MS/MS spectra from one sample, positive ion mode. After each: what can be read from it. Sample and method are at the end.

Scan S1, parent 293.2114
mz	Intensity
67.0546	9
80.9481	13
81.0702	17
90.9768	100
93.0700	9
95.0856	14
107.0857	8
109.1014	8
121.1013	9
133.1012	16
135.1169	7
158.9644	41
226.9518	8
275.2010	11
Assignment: Ion formula C18H29O3+; adduct and structure open. Some main peaks are unassigned, so the spectrum may be mixed. Observed at 5.2 min.

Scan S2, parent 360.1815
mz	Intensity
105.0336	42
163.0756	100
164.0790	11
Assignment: Tentatively Di(propylene glycol) dibenzoate, CC(COCC(C)OC(=O)c1ccccc1)OC(=O)c1ccccc1 (C20H22O5, [M+NH4]+). Likely class: Benzene and substituted derivatives. (p = 0.63). Observed at 5.1 min.
Peak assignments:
m/z 163.0756 C10H11O2+
m/z 105.0336 C7H5O+
Ranked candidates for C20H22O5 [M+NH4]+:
63% Di(propylene glycol) dibenzoate, CC(COCC(C)OC(=O)c1ccccc1)OC(=O)c1ccccc1
14% 2-(2-benzoyloxypropoxy)propyl benzoate, CC(COC(=O)c1ccccc1)OCC(C)OC(=O)c1ccccc1
6% 2-(1-benzoyloxypropan-2-yloxy)propyl benzoate, CC(COC(=O)c1ccccc1)OC(C)COC(=O)c1ccccc1
4% 3-(3-benzoyloxypropoxy)propyl benzoate, O=C(OCCCOCCCOC(=O)c1ccccc1)c1ccccc1
13% not listed

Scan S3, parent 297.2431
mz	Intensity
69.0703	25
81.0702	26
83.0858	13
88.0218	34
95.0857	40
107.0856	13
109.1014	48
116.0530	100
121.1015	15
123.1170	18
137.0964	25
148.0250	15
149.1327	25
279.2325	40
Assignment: Ion formula C18H33O3+; adduct and structure open. (p = 0.99). Observed at 5.2 min.
Peak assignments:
m/z 279.2325 C18H31O2+
m/z 149.1327 C11H17+
m/z 137.0964 C9H13O+
m/z 123.1170 C9H15+
m/z 121.1015 C9H13+
m/z 109.1014 C8H13+
m/z 107.0856 C8H11+
m/z 95.0857 C7H11+
m/z 83.0858 C6H11+
m/z 81.0702 C6H9+
m/z 69.0703 C5H9+

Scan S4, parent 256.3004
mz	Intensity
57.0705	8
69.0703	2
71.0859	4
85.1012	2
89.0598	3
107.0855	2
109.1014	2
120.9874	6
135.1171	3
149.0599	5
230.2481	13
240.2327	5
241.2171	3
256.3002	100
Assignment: Ion formula probably C17H38N+. Observed at 5.3 min.

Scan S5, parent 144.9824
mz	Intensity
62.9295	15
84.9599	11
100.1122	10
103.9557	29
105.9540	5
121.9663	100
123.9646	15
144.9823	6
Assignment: Reads as inorganic or metal-containing ion. (p = 0.80). Observed at 5.0 min.

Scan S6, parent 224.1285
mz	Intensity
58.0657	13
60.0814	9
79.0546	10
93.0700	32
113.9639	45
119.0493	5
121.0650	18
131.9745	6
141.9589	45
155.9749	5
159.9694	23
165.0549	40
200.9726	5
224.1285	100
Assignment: Ion formula C12H18NO3+; adduct and structure open. Observed at 5.1 min.

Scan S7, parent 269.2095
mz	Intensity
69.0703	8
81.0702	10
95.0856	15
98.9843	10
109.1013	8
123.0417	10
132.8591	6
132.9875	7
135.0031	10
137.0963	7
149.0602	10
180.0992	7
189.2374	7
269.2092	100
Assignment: Ion formula C14H30NaO3+; adduct and structure open. This ion alone may not settle the call. Observed at 5.3 min.

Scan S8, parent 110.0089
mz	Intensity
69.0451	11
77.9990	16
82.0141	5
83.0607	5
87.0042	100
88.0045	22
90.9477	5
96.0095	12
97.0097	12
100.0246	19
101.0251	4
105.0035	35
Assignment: Likely magnesium adduct ion: MgC3H4NO2+. (p = 0.94). Observed at 5.1 min.

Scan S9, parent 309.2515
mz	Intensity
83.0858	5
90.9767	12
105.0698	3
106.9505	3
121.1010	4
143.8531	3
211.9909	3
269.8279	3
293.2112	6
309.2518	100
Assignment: Ion formula probably C16H34N2NaO2+. This ion alone may not settle the call. Observed at 4.9 min.

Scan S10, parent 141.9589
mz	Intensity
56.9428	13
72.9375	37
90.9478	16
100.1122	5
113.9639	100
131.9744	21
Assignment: Reads as inorganic or metal-containing ion. (p = 0.80). Observed at 4.9 min.

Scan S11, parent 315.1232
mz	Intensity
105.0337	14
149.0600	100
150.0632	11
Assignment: [M+H]+ of C18H18O5, probably Diethylene glycol dibenzoate, O=C(OCCOCCOC(=O)c1ccccc1)c1ccccc1. (p = 0.84). Observed at 5.0 min.
Peak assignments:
m/z 149.0600 C9H9O2+
m/z 105.0337 C7H5O+ benzoyl
Ranked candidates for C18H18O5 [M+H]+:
84% Diethylene glycol dibenzoate, O=C(OCCOCCOC(=O)c1ccccc1)c1ccccc1
16% not listed

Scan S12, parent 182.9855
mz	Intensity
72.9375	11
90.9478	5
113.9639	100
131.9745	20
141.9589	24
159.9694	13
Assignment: Reads as inorganic or metal-containing ion. (p = 0.80). Observed at 5.3 min.

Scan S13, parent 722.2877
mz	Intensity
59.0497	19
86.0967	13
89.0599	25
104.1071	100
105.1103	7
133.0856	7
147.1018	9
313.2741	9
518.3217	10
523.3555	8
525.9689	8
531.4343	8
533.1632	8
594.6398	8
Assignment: Ion formula probably C31H48NO18+. (p = 0.55). Observed at 5.1 min.
Peak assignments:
m/z 313.2741 C19H37O3+
m/z 147.1018 C7H15O3+
m/z 133.0856 C6H13O3+
m/z 104.1071 C5H14NO+
m/z 89.0599 C4H9O2+
m/z 86.0967 C5H12N+
m/z 59.0497 C3H7O+
Ranked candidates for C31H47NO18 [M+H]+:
10% CC(=O)OCC1OC(OCC2OC(OCCCCCN)C(OC(C)=O)C(OC(C)=O)C2OC(C)=O)C(OC(C)=O)C(OC(C)=O)C1OC(C)=O
90% not listed

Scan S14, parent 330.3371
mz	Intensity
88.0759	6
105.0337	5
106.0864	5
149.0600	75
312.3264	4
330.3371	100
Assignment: Ion C20H44NO2+, likely [M+NH4]+ of C20H40O2; structure open. Observed at 5.1 min.

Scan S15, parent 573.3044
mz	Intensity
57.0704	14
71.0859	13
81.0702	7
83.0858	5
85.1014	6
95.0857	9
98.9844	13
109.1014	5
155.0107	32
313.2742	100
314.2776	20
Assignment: Probably LPI 16:0, C25H49O12P, as [M+H]+. (p = 0.78). Observed at 5.0 min.
Peak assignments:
m/z 313.2742 C19H37O3+
m/z 155.0107 C3H8O5P+
m/z 109.1014 C8H13+
m/z 98.9844 H4O4P+
m/z 95.0857 C7H11+
m/z 85.1014 C6H13+
m/z 83.0858 C6H11+
m/z 81.0702 C6H9+
m/z 71.0859 C5H11+
m/z 57.0704 C4H9+

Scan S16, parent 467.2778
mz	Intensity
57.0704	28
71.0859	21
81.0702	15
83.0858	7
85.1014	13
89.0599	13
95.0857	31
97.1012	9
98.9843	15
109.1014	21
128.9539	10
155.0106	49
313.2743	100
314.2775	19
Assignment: Ion formula probably C22H44O8P+. (p = 0.68). Observed at 5.3 min.
Peak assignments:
m/z 313.2743 C19H37O3+
m/z 155.0106 C3H8O5P+
m/z 109.1014 C8H13+
m/z 98.9843 H4O4P+
m/z 97.1012 C7H13+
m/z 95.0857 C7H11+
m/z 89.0599 C4H9O2+
m/z 85.1014 C6H13+
m/z 83.0858 C6H11+
m/z 81.0702 C6H9+
m/z 71.0859 C5H11+
m/z 57.0704 C4H9+

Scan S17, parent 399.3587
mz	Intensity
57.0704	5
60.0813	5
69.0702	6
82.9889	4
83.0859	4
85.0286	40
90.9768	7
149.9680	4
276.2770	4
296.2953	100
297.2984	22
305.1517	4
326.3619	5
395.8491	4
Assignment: Ion C23H47N2O3+, likely [M+H]+ of C23H46N2O3; structure open. Likely class: Carboxylic acids and derivatives. (p = 0.89). Observed at 5.0 min.
Peak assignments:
m/z 296.2953 C19H38NO+
m/z 85.0286 C4H5O2+
m/z 83.0859 C6H11+
m/z 69.0702 C5H9+
m/z 60.0813 C3H10N+
m/z 57.0704 C4H9+
Ranked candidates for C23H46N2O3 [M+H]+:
32% pendecamaine, CCCCCCCCCCCCCCCC(=O)NCCC[N+](C)(C)CC(=O)[O-]
68% not listed

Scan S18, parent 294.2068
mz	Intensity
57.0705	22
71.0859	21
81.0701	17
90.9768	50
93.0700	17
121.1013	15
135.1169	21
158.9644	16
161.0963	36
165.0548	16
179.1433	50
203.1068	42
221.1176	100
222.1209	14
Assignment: Ion C17H28NO3+, likely [M+NH4]+ of C17H24O3; structure open. (p = 0.89). Observed at 5.4 min.
Peak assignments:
m/z 221.1176 C13H17O3+
m/z 179.1433 C12H19O+
m/z 165.0548 C9H9O3+
m/z 161.0963 C11H13O+
m/z 135.1169 C10H15+
m/z 121.1013 C9H13+
m/z 93.0700 C7H9+
m/z 81.0701 C6H9+
m/z 71.0859 C5H11+
m/z 57.0705 C4H9+

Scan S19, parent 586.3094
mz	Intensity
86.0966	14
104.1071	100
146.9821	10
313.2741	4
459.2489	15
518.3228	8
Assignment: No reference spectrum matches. Formula: undetermined. Fragments with one fitting formula: 104.1071 C5H14NO+, 86.0966 C5H12N+. Often a marker: 104.1071 (choline); isomers are possible. Observed at 5.1 min.

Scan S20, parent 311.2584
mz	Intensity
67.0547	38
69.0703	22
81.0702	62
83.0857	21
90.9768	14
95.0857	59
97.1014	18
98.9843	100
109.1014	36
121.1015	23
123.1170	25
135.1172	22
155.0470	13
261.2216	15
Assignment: Ion formula C19H35O3+; adduct and structure open. Likely class: Fatty Acyls. (p = 1.00). Observed at 5.2 min.
Peak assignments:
m/z 261.2216 C18H29O+
m/z 135.1172 C10H15+
m/z 123.1170 C9H15+
m/z 121.1015 C9H13+
m/z 109.1014 C8H13+
m/z 97.1014 C7H13+
m/z 95.0857 C7H11+
m/z 83.0857 C6H11+
m/z 81.0702 C6H9+
m/z 69.0703 C5H9+
m/z 67.0547 C5H7+

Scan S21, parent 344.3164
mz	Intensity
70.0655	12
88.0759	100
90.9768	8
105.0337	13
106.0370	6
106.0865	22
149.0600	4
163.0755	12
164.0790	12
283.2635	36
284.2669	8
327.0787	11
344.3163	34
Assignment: Tentatively N,N-bis(2-hydroxyethyl)hexadecanamide, CCCCCCCCCCCCCCCC(=O)N(CCO)CCO or a related isomer (C20H41NO3, [M+H]+). Likely class: Fatty Acyls. (p = 0.55). Observed at 5.2 min.
Peak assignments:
m/z 344.3163 C20H42NO3+ precursor
m/z 283.2635 C18H35O2+
m/z 106.0865 C4H12NO2+
m/z 88.0759 C4H10NO+
m/z 70.0655 C4H8N+
Ranked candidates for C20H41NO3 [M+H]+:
55% N,N-bis(2-hydroxyethyl)hexadecanamide, CCCCCCCCCCCCCCCC(=O)N(CCO)CCO
4% 2-(2-hydroxyethylamino)ethyl hexadecanoate, CCCCCCCCCCCCCCCC(=O)OCCNCCO (in silico)
41% not listed

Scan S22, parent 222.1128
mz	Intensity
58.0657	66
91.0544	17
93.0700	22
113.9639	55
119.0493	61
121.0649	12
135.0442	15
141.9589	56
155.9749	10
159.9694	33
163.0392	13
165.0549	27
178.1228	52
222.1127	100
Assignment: Ion formula probably C12H16NO3+. (p = 0.85). Observed at 4.9 min.
Peak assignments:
m/z 222.1127 C12H16NO3+ precursor
m/z 178.1228 C11H16NO+
m/z 165.0549 C9H9O3+
m/z 163.0392 C9H7O3+
m/z 135.0442 C8H7O2+
m/z 121.0649 C8H9O+
m/z 119.0493 C8H7O+
m/z 93.0700 C7H9+
m/z 91.0544 C7H7+
m/z 58.0657 C3H8N+

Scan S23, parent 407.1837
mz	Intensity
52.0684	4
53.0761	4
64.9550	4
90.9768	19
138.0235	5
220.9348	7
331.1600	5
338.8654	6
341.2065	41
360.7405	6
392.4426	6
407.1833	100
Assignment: Ion formula C23H28NaO5+; adduct and structure open. This ion alone may not settle the call. Observed at 5.3 min.

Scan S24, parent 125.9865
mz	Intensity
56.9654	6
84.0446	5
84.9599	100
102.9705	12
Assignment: Likely calcium adduct ion: CaC3H4NO2+. (p = 0.65). Observed at 5.2 min.

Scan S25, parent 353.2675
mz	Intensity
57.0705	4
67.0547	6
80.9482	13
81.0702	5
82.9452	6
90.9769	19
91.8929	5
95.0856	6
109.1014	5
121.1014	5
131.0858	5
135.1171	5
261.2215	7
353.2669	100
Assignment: Ion formula probably C19H38NaO4+. A better scan would help confirm this. Observed at 5.0 min.

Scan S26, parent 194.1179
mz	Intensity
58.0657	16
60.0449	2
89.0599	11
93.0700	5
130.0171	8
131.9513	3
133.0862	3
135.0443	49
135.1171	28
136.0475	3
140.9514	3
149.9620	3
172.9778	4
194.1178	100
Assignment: Ion formula probably C11H16NO2+. (p = 0.80). Observed at 5.2 min.
Peak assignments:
m/z 194.1178 C11H16NO2+ precursor
m/z 135.1171 C10H15+
m/z 135.0443 C8H7O2+
m/z 93.0700 C7H9+
m/z 60.0449 C2H6NO+
m/z 58.0657 C3H8N+
Ranked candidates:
30% (3-carboxyphenyl)methyl-trimethylazanium, C[N+](C)(C)Cc1cccc(C(=O)O)c1 as [M]+
17% (4-carboxyphenyl)methyl-trimethylazanium, C[N+](C)(C)Cc1ccc(C(=O)O)cc1 as [M]+
7% 1,3-Benzodioxolylbutanamine, CCC(N)Cc1ccc2c(c1)OCO2 as [M+H]+
46% not listed

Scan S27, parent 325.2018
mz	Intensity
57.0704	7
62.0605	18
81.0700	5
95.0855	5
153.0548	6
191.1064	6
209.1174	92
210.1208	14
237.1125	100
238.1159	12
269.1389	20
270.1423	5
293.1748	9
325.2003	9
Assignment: Ion C18H29O5+, likely [M+H]+ of C18H28O5; structure open. (p = 0.80). Observed at 5.1 min.
Peak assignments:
m/z 325.2003 C18H29O5+ precursor
m/z 293.1748 C17H25O4+
m/z 269.1389 C14H21O5+
m/z 237.1125 C13H17O4+
m/z 209.1174 C12H17O3+
m/z 191.1064 C12H15O2+
m/z 153.0548 C8H9O3+
m/z 95.0855 C7H11+
m/z 81.0700 C6H9+
m/z 57.0704 C4H9+

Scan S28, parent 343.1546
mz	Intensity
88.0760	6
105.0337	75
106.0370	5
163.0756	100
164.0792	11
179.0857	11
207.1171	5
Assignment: Tentatively Di(propylene glycol) dibenzoate, CC(COCC(C)OC(=O)c1ccccc1)OC(=O)c1ccccc1 (C20H22O5, [M+H]+). Likely class: Benzene and substituted derivatives. (p = 0.59). Observed at 5.3 min.
Peak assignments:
m/z 207.1171 C16H15+
m/z 179.0857 C14H11+
m/z 163.0756 C10H11O2+
m/z 105.0337 C7H5O+
Ranked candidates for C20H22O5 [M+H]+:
59% Di(propylene glycol) dibenzoate, CC(COCC(C)OC(=O)c1ccccc1)OC(=O)c1ccccc1
11% 2-(2-benzoyloxypropoxy)propyl benzoate, CC(COC(=O)c1ccccc1)OCC(C)OC(=O)c1ccccc1
10% 3-(3-benzoyloxypropoxy)propyl benzoate, O=C(OCCCOCCCOC(=O)c1ccccc1)c1ccccc1
9% 2-(1-benzoyloxypropan-2-yloxy)propyl benzoate, CC(COC(=O)c1ccccc1)OC(C)COC(=O)c1ccccc1
11% not listed

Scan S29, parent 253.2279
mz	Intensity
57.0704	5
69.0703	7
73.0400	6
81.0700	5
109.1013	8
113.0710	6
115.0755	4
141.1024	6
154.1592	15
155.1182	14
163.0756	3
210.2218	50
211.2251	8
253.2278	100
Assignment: Ion formula probably C15H29N2O+. (p = 0.68). Observed at 5.0 min.
Peak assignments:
m/z 253.2278 C15H29N2O+ precursor
m/z 210.2218 C14H28N+
m/z 155.1182 C8H15N2O+
m/z 154.1592 C10H20N+
m/z 141.1024 C7H13N2O+
m/z 113.0710 C5H9N2O+
m/z 109.1013 C8H13+
m/z 81.0700 C6H9+
m/z 73.0400 C2H5N2O+
m/z 69.0703 C5H9+
m/z 57.0704 C4H9+

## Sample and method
Sample origin: Mus musculus
MS platform: Q Exactive
Run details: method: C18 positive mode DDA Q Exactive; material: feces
Project: Maternal Infant Mouse Antibiotics
MassIVE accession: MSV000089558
